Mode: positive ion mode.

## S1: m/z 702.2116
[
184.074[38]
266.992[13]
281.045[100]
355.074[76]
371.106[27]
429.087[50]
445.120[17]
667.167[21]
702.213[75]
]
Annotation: Reads as siloxane background ion. tR 4.8 min.

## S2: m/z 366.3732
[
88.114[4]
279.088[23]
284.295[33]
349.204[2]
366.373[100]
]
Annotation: [M+H]+ of C24H47NO; a weak lead is N-cyclohexyloctadecanamide, CCCCCCCCCCCCCCCCCC(=O)NC1CCCCC1 or something close to it. tR 5.1 min.
Ranked candidates for C24H47NO [M+H]+: N-cyclohexyloctadecanamide, CCCCCCCCCCCCCCCCCC(=O)NC1CCCCC1: 0.51; amylamine-C19:1, CCCCCCCCC=CCCCCCCCCC(=O)NCCCCC: 0.05; not listed: 0.44
Peak assignments: 284.295 C18H38NO+ (C6H10 lost); 366.373 C24H48NO+ precursor

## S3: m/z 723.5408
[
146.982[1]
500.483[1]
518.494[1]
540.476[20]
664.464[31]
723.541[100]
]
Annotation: Composition C39H77N2NaO6P+; not identified further. tR 5.2 min.

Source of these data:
Study design: Rats selectively bred for low (LCR) or high (HCR) running capacity were sampled at rest or after 10 minutes of exercise. Mitochondria isolated from gastrocnemius muscle were profiled by lipidomics-style LC-MS. The design compares exercise versus rest and the two lines.
Run type: pooled QC
Method: positive mode
Project: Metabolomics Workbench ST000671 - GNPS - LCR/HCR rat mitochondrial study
